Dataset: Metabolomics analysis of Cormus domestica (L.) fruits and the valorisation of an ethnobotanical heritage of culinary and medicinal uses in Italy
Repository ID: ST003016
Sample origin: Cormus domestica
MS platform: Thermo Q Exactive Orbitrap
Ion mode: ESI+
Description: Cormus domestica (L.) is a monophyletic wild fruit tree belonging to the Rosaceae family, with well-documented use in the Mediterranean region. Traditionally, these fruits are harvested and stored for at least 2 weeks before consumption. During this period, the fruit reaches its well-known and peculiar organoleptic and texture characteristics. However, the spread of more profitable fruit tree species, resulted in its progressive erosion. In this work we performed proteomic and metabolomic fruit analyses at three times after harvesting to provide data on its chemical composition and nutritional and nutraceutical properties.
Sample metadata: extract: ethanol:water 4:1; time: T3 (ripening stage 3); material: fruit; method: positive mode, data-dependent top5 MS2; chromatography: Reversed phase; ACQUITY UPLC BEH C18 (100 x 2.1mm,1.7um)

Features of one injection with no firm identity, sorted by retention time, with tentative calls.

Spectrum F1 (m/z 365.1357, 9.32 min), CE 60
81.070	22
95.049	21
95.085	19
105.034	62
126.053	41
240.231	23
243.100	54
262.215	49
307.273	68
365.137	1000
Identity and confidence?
Best ion formula, uncertain: C20H22NaO5+. Confidence 0.70.
Assigned peaks: 81.070 C6H9+; 95.049 C6H7O+; 95.085 C7H11+; 105.034 C7H5O+; 243.100 C13H16NaO3+; 365.137 precursor

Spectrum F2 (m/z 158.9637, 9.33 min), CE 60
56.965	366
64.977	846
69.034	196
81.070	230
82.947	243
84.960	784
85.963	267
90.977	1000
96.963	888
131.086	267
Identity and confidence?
Unknown.

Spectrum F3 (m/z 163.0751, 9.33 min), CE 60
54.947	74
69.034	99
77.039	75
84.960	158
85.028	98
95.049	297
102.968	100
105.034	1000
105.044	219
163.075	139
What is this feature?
C10H11O2+; most likely C10H10O2 as [M+H]+. No structure assigned. Confidence 0.76. The spectrum may be mixed.
Chance of each structure: CC(C)C(=O)c1ccc(O)c(O)c1 as [M+H-H2O]+: 14%; 1-(7-methoxycyclohepta-1,3,4,6-tetraen-1-yl)ethanone, COC1=CC=C=CC=C1C(C)=O as [M+H]+: 7%; Benzoylacetone, CC(=O)CC(=O)c1ccccc1 as [M+H]+: 5%; Allyl benzoate, C=CCOC(=O)c1ccccc1 as [M+H]+: 5%; something else: 69%
Assigned peaks: 69.034 C4H5O+; 77.039 C6H5+; 85.028 C4H5O2+; 95.049 C6H7O+; 105.034 C7H5O+; 163.075 precursor

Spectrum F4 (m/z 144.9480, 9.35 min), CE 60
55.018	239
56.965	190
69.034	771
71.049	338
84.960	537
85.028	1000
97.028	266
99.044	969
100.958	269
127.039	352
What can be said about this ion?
Reads as inorganic or metal-containing ion. Confidence 0.80. The spectrum may be mixed.

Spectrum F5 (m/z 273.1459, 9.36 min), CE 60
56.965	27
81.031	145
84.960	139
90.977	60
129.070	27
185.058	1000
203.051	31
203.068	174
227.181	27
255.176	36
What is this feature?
C15H22NaO3+; most likely C15H22O3 as [M+Na]+. No structure assigned. Confidence 0.73.
Assigned peaks: 81.031 C3H6NaO+; 185.058 C10H10NaO2+; 203.068 C10H12NaO3+

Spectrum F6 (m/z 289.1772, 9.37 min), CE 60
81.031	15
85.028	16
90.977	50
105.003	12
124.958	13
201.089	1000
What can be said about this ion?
Tentative formulas, best first: C16H26NaO3+ (74% of fragment height). The spectrum may be mixed.

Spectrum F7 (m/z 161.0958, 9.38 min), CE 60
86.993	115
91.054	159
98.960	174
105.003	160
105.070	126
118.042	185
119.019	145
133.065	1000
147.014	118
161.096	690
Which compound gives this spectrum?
Best ion formula, uncertain: C11H13O+. Confidence 0.78.
Assigned peaks: 91.054 C7H7+; 105.070 C8H9+; 118.042 C8H6O+•; 133.065 C9H9O+; 161.096 precursor

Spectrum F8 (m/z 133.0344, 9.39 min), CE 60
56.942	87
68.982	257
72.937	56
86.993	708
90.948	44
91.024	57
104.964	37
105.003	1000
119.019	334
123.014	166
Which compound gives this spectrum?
Likely magnesium adduct ion: MgC3H9O4+. Confidence 0.97.

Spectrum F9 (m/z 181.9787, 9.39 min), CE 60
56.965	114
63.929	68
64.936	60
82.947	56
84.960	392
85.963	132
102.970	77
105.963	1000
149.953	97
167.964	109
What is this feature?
Reads as inorganic or metal-containing ion. Confidence 0.80.

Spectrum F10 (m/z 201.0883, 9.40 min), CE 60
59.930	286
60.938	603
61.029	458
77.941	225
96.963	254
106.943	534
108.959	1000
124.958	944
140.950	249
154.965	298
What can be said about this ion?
Low-mass fragments fit 61.029 C2H5O2+.

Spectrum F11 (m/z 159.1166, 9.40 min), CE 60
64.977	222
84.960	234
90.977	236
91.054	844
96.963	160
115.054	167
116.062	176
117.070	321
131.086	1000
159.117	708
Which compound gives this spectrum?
Best ion formula, uncertain: C12H15+. Confidence 0.81. The spectrum may be mixed.
Assigned peaks: 91.054 C7H7+; 115.054 C9H7+; 116.062 C9H8+•; 117.070 C9H9+; 131.086 C10H11+; 159.117 precursor

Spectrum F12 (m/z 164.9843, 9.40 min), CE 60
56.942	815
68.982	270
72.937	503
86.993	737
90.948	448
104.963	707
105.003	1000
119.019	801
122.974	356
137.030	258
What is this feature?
Reads as inorganic or metal-containing ion. Confidence 0.80.

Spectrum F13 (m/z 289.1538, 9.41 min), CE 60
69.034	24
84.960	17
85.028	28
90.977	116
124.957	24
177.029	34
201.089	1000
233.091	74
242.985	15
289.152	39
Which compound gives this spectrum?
The ion is C12H27NaO4P+. Another ion of the same compound would help confirm this. Some main peaks are unassigned, so the spectrum may be mixed. The spectrum may be mixed.

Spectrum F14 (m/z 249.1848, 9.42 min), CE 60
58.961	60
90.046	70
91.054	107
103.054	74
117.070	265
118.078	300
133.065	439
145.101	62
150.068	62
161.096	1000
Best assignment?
C16H25O2+; most likely C16H24O2 as [M+H]+. No structure assigned. Confidence 0.84.
Assigned peaks: 91.054 C7H7+; 103.054 C8H7+; 117.070 C9H9+; 118.078 C9H10+•; 133.065 C9H9O+; 145.101 C11H13+; 161.096 C11H13O+

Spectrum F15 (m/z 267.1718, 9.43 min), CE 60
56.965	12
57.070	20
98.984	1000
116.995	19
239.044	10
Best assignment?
Tentatively Tributyl phosphate, CCCCOP(=O)(OCCCC)OCCCC or a related isomer (C12H27O4P, [M+H]+). Class: Organic phosphoric acids and derivatives. Confidence 0.60.
Chance of each structure for C12H27O4P [M+H]+: Tributyl phosphate, CCCCOP(=O)(OCCCC)OCCCC: 46%; Triisobutyl phosphate, CC(C)COP(=O)(OCC(C)C)OCC(C)C: 13%; something else: 41%
Assigned peaks: 98.984 H4O4P+

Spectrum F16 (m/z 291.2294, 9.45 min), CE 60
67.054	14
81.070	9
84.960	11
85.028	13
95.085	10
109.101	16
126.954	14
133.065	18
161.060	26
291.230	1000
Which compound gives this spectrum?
The ion is C17H32NaO2+. Another ion of the same compound would help confirm this.

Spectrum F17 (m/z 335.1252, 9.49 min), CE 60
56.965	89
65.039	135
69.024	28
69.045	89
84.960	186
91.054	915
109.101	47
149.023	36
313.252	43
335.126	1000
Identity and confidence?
[M+Na]+ of C19H20O4; probably Benzyl butyl phthalate, CCCCOC(=O)c1ccccc1C(=O)OCc1ccccc1 or a near isomer. Class: Benzene and substituted derivatives. Confidence 0.85.
Chance of each structure for C19H20O4 [M+Na]+: Benzyl butyl phthalate, CCCCOC(=O)c1ccccc1C(=O)OCc1ccccc1: 85%; something else: 15%
Assigned peaks: 65.039 C5H5+; 91.054 C7H7+; 109.101 C8H13+; 335.126 precursor

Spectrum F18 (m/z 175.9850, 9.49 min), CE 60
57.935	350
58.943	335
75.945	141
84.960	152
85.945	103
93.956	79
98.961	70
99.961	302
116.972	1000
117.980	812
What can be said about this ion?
Reads as inorganic or metal-containing ion. Confidence 0.80.

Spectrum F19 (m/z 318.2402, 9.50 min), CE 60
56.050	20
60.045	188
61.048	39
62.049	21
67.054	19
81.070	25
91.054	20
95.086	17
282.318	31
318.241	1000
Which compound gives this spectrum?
Tentative formulas, best first: C18H33NNaO2+ (47% of fragment height). Low-mass fragments fit 95.086 C7H11+, 91.054 C7H7+, 81.070 C6H9+, 67.054 C5H7+, 60.045 C2H6NO+, 56.050 C3H6N+.

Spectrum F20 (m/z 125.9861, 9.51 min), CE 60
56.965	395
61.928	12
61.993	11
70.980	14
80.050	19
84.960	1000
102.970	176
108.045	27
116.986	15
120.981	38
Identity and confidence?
Likely calcium adduct ion: CaC3H4NO2+. Confidence 0.65.

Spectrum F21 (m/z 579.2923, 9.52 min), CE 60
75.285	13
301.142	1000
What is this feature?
The ion is C32H44NaO8+. This scan alone may not settle the call. Confidence 0.94.
Assigned peaks: 301.142 C16H22NaO4+

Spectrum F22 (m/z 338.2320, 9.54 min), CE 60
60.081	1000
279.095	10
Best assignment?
Best ion formula, uncertain: C19H32NO4+. This scan alone may not settle the call. Confidence 0.90.
Assigned peaks: 60.081 C3H10N+

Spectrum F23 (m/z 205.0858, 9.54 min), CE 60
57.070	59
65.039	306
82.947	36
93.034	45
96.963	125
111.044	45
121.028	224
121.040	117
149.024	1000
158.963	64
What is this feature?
Tentatively Monobutyl phthalate, CCCCOC(=O)c1ccccc1C(=O)O (C12H14O4, [M+H-H2O]+). Class: Benzene and substituted derivatives. Confidence 0.69.
Chance of each structure for C12H14O4 [M+H-H2O]+: Monobutyl phthalate, CCCCOC(=O)c1ccccc1C(=O)O: 69%; something else: 31%
Assigned peaks: 57.070 C4H9+; 65.039 C5H5+; 93.034 C6H5O+; 111.044 C6H7O2+; 121.028 C7H5O2+; 149.024 C8H5O3+

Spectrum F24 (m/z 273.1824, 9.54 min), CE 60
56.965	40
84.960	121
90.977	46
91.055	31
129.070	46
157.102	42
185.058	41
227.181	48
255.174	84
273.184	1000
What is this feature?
The ion is C16H26NaO2+. Another ion of the same compound would help confirm this.

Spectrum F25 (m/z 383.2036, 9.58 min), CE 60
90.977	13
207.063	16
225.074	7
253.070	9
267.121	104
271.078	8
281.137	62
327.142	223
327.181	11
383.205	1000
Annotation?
Likely Tributyl citrate, CCCCOC(=O)CC(O)(CC(=O)OCCCC)C(=O)OCCCC (C18H32O7, [M+Na]+). Class: Carboxylic acids and derivatives. Confidence 0.88.
Chance of each structure for C18H32O7 [M+Na]+: Tributyl citrate, CCCCOC(=O)CC(O)(CC(=O)OCCCC)C(=O)OCCCC: 88%; tris(2-methylpropyl) 2-hydroxypropane-1,2,3-tricarboxylate, CC(C)COC(=O)CC(O)(CC(=O)OCC(C)C)C(=O)OCC(C)C: 6%; something else: 6%
Assigned peaks: 207.063 C9H12NaO4+; 267.121 C12H20NaO5+; 281.137 C13H22NaO5+; 327.142 C14H24NaO7+; 327.181 C17H27O6+; 383.205 precursor

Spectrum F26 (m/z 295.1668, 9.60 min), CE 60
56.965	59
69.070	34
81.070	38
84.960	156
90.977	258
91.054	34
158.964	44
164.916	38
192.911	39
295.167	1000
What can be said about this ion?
Best ion formula, uncertain: C18H24NaO2+. Another ion of the same compound would help confirm this.

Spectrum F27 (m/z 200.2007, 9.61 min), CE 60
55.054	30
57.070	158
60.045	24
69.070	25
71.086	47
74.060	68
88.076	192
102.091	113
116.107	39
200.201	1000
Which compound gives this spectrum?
[M+H]+ of C12H25NO; probably Dodecanamide, CCCCCCCCCCCC(N)=O or a near isomer. Class: Fatty Acyls. Confidence 0.76.
Chance of each structure for C12H25NO [M+H]+: Dodecanamide, CCCCCCCCCCCC(N)=O: 76%; something else: 24%
Assigned peaks: 55.054 C4H7+; 57.070 C4H9+; 60.045 C2H6NO+; 69.070 C5H9+; 71.086 C5H11+; 74.060 C3H8NO+; 88.076 C4H10NO+; 102.091 C5H12NO+; 116.107 C6H14NO+; 200.201 precursor

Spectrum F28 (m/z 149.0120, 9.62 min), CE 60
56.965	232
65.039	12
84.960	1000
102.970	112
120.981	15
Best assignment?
Likely calcium adduct ion: CaC3H9O4+. Confidence 0.96.

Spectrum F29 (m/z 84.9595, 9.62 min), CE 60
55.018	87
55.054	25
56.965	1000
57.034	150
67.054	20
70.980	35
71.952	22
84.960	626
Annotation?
Reads as inorganic or metal-containing ion. Confidence 0.80.

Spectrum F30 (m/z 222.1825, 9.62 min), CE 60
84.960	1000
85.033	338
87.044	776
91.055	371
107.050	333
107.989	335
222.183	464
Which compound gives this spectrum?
The ion is C12H25NNaO+. Another ion of the same compound would help confirm this. Some main peaks are unassigned, so the spectrum may be mixed.

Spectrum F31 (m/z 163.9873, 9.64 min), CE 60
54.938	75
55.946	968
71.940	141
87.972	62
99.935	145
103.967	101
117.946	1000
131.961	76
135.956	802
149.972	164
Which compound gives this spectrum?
Reads as inorganic or metal-containing ion. Confidence 0.80.

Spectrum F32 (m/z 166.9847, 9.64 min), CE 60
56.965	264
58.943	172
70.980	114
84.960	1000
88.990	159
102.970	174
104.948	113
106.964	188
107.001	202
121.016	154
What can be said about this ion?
Reads as inorganic or metal-containing ion. Confidence 0.80. The spectrum may be mixed.

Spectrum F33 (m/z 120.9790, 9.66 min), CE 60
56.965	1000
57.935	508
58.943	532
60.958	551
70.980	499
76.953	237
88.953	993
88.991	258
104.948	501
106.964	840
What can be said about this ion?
Reads as inorganic or metal-containing ion. Confidence 0.80.

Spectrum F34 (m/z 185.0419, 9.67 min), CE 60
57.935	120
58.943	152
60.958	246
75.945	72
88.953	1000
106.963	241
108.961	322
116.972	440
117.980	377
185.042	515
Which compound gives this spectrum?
Reads as inorganic or metal-containing ion. Confidence 0.80.
